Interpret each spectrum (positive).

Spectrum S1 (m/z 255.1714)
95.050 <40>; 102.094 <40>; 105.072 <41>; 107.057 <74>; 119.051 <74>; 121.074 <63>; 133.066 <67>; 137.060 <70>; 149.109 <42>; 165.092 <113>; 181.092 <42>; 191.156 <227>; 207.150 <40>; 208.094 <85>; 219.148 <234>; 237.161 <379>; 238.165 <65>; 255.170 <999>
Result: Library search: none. No confident formula. Precursor loses H2O to 237.161. tR 2.7 min.

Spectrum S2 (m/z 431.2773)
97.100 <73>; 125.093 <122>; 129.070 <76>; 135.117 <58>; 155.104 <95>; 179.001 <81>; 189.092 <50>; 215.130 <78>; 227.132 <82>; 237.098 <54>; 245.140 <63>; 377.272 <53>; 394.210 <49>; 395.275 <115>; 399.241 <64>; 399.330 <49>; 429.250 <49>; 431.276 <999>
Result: Ion formula probably C24H40NaO5+. tR 4.0 min.

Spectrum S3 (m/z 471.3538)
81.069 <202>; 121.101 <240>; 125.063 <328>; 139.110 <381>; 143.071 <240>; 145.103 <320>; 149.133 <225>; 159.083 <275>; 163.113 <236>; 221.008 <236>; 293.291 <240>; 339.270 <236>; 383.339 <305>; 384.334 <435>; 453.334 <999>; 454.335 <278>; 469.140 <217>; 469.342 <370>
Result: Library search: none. No confident formula. Fragments with one fitting formula: 121.101 C9H13+. tR 6.6 min.

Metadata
Organism or sample type: Homo sapiens
MS platform: maXis
Study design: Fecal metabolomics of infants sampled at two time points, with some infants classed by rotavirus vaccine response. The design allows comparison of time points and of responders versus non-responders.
Preparation in this study: Stool extracted with ethanol/methanol, injected in 50% MeOH, C18 reversed-phase UHPLC, Bruker maXis Impact, positive-mode LC-MS/MS.
Recent antibiotic use: <12 months
Extract: ethanol extraction
Material: stool
Title: CMI - UVA Fecal Metabolomics 10.11.2018
